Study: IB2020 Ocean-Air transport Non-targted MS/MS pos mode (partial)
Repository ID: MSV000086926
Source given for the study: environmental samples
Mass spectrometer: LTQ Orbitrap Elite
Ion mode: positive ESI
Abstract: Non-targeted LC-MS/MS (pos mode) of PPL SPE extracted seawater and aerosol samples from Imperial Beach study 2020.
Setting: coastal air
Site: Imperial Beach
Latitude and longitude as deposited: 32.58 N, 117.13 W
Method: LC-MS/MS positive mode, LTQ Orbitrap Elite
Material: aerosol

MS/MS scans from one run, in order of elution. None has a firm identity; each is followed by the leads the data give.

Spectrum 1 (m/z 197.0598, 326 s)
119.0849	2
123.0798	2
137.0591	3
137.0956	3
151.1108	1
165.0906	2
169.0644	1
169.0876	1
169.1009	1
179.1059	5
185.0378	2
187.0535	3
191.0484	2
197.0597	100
Losses from the precursor: CO to 169.0644. Fragments with one fitting formula: 123.0798 C8H11O+, 119.0849 C9H11+. Formula: undetermined. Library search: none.

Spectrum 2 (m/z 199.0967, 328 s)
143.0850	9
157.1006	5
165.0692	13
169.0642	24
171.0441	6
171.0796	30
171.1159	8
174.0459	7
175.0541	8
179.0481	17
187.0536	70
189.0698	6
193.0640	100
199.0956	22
Fragments with one fitting formula: 157.1006 C12H13+, 143.0850 C11H11+. Formula: undetermined. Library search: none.

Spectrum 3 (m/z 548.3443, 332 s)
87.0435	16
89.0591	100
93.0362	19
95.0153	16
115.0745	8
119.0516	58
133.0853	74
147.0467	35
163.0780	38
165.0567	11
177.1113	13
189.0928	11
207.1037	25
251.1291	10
Fragments with one fitting formula: 133.0853 C6H13O3+, 115.0745 C6H11O2+, 89.0591 C4H9O2+, 87.0435 C4H7O2+. Formula: undetermined. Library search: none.

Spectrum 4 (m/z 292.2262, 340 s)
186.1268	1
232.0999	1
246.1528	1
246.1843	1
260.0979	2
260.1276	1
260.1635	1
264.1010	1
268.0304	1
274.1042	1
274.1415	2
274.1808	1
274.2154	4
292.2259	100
The ion is C18H30NO2+.

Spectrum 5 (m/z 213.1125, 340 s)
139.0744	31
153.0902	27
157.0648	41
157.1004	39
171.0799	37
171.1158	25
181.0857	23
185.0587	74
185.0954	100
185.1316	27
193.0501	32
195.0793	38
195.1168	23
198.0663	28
Losses from the precursor: CH4O to 181.0857. Fragments with one fitting formula: 171.1158 C13H15+, 157.1004 C12H13+. Formula: undetermined. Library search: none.

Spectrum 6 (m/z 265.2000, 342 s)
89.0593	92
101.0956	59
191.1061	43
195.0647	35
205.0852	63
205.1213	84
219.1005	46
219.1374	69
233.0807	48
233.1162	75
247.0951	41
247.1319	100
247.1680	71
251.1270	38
Best ion formula, uncertain: C13H29O5+. A better scan would help confirm this.

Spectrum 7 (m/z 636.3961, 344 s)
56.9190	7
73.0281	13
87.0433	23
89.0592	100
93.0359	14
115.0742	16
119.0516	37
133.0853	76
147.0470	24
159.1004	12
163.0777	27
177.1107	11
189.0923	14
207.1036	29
Fragments with one fitting formula: 133.0853 C6H13O3+, 89.0592 C4H9O2+, 87.0433 C4H7O2+, 73.0281 C3H5O2+. Formula: undetermined. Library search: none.

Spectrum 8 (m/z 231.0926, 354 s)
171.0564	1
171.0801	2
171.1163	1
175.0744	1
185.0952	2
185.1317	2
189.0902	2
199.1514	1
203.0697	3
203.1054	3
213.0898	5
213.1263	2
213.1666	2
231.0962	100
Fragments with one fitting formula: 171.1163 C13H15+. Formula: undetermined. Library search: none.

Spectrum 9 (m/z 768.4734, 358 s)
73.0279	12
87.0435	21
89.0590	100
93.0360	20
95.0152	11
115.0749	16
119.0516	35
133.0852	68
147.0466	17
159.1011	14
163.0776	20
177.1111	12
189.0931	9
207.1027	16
Fragments with one fitting formula: 159.1011 C8H15O3+, 133.0852 C6H13O3+, 115.0749 C6H11O2+, 89.0590 C4H9O2+, 87.0435 C4H7O2+, 73.0279 C3H5O2+. Formula: undetermined. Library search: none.

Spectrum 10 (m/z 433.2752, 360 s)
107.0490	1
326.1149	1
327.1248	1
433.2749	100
Best ion formula, uncertain: C20H42NaO8+. Another ion of the same compound would help confirm this.

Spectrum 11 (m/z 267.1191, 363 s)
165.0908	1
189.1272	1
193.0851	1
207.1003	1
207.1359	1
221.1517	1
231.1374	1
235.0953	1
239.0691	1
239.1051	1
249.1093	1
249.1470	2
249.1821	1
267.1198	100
Best ion formula, uncertain: C12H20NaO5+. This spectrum alone may not be enough to confirm it.

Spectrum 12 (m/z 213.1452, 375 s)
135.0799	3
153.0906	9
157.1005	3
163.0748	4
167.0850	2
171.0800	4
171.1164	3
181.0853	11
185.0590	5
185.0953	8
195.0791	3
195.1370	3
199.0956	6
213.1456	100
Fragments with one fitting formula: 153.0906 C9H13O2+. Formula: undetermined. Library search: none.

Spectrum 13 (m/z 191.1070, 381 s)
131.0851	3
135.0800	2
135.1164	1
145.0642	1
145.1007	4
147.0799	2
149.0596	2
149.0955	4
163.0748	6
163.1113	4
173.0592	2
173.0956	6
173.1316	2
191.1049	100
Losses from the precursor: H2O to 173.0956, CO to 163.1113, C2H4 to 163.0748, CH2O2 to 145.1007. Fragments with one fitting formula: 163.1113 C11H15O+, 149.0955 C10H13O+, 145.1007 C11H13+, 135.1164 C10H15+, 135.0800 C9H11O+, 131.0851 C10H11+. Formula: undetermined. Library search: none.

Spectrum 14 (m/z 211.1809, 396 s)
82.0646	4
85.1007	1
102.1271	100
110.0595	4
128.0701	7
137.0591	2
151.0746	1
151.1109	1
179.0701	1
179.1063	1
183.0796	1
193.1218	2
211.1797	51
Fragments with one fitting formula: 102.1271 C6H16N+. Formula: undetermined. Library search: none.

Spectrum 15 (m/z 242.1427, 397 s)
186.0802	77	C6H12N5S+ (*Nc1nc(NCC)nc(SC)n1)
242.1423	100	C10H20N5S+ precursor
Likely Terbutryn, CCNc1nc(NC(C)(C)C)nc(SC)n1 (C10H19N5S, [M+H]+). A better scan would help confirm this. (p = 0.88).
Ranked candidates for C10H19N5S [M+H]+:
Terbutryn, CCNc1nc(NC(C)(C)C)nc(SC)n1: 0.88
other: 0.12

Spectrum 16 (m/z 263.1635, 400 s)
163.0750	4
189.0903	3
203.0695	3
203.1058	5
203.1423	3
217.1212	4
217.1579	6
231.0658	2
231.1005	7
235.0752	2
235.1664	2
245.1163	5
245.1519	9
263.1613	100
Losses from the precursor: H2O to 245.1519, CH2O2 to 217.1579, C2H6O to 217.1212, C2H4O2 to 203.1423. Formula: undetermined. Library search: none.

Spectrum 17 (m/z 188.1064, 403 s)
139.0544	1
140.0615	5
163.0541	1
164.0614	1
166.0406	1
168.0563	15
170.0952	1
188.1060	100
Best ion formula, uncertain: C12H14NO+.

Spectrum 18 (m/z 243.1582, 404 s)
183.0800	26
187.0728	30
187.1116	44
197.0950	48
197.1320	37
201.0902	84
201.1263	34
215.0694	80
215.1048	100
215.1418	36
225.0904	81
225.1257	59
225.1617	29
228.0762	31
Best ion formula, uncertain: C13H23O4+. Another ion of the same compound would help confirm this.

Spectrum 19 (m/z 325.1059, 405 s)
151.0384	100	C8H7O3+
201.0540	34	C12H9O3+
297.1129	1
307.0976	1
325.1077	16	C19H17O5+ precursor
Ion C19H17O5+, likely [M+H]+ of C19H16O5; structure open. (p = 0.75)

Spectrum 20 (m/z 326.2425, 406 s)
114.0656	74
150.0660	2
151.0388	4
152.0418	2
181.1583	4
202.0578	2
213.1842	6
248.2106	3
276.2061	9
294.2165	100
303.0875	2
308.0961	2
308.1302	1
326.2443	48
Losses from the precursor: CH4O to 294.2165. Tentative formulas, best first: C17H32N3O3+, score 0.83. Top candidate: [M+H]+ of C17H31N3O3. If C17H32N3O3+: assigned ions: 294.2165 C16H28N3O2+, 276.2061 C16H26N3O+, 213.1842 C13H25O2+, 114.0656 C4H8N3O+. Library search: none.

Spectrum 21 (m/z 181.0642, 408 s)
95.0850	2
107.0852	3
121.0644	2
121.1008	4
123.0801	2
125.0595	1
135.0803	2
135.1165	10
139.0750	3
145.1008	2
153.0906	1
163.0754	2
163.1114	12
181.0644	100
Fragments with one fitting formula: 107.0852 C8H11+. Formula: undetermined. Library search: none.

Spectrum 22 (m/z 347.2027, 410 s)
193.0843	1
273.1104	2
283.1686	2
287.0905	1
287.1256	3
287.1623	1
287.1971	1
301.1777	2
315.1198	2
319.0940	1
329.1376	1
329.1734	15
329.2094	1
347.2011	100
Best ion formula, uncertain: C15H32NaO7+. Another ion of the same compound would help confirm this.

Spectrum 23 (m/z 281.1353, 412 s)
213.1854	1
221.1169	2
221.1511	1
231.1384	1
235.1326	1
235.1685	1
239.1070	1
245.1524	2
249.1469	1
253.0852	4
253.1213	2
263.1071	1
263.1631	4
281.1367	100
Formula: undetermined. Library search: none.

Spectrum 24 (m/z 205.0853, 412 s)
145.0643	2	C10H9O+ (C2H4O2 lost)
145.1007	2
159.0798	1	C11H11O+ (CH2O2 lost)
159.1163	2
161.0953	1	C11H13O+ (CO2 lost)
163.0749	2	C10H11O2+ (C2H2O lost)
163.1111	2
173.0590	1	C11H9O2+ (CH4O lost)
177.0544	1	C10H9O3+ (C2H4 lost)
177.0905	3	C11H13O2+ (CO lost)
177.1268	2
187.0749	3	C12H11O2+ (H2O lost)
187.1110	4
205.0857	100	C12H13O3+ precursor
The ion is C12H13O3+. (p = 0.98)

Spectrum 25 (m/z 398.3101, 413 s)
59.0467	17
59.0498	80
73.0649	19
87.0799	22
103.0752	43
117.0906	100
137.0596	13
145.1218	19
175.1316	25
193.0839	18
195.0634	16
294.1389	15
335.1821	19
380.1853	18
Fragments with one fitting formula: 145.1218 C8H17O2+, 137.0596 C8H9O2+, 117.0906 C6H13O2+, 103.0752 C5H11O2+, 87.0799 C5H11O+, 73.0649 C4H9O+. Formula: undetermined. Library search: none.

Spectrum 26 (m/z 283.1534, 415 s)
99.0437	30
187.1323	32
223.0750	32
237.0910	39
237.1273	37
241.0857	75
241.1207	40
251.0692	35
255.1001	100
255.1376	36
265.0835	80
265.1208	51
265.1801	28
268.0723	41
Likely calcium adduct ion: CaC10H26N3O2Na+. (p = 0.51)

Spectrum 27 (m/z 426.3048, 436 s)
66.9114	3
77.9789	2
101.0592	100	C5H9O2+
103.9117	3
106.1004	3
147.9372	3
179.0674	2
212.1193	2
231.1492	13
266.1022	3
366.1674	5
426.3013	9	C20H44NO8+ precursor
Ion C20H44NO8+, likely [M+NH4]+ of C20H40O8; structure open. A better scan would help confirm this. (p = 0.85).
Ranked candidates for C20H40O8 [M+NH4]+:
CC(=O)OCC(C)OCC(C)OCC(C)OCC(C)OCC(C)OCC(C)O (in silico): 0.10
CC(=O)OC(C)COC(C)COC(C)COC(C)COC(C)COC(C)CO (in silico): 0.03
other: 0.87

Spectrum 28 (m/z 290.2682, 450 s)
74.0599	1	C3H8NO+
118.0853	1	C5H12NO2+
122.0807	3	C4H12NO3+
242.2472	12	C15H32NO+ (CH4O2 lost)
266.0147	2
267.0202	1
271.0175	1
272.2575	1	C16H34NO2+ (H2O lost)
280.0264	1
281.0368	1
285.0339	1
290.2694	100	C16H36NO3+ precursor
Ion C16H36NO3+, likely [M+H]+ of C16H35NO3; structure open. (p = 0.72)

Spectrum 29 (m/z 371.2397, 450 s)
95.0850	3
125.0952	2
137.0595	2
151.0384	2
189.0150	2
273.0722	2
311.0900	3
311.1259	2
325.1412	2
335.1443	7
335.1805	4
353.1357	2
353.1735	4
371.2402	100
Best ion formula, uncertain: C18H36NaO6+. Another ion of the same compound would help confirm this.
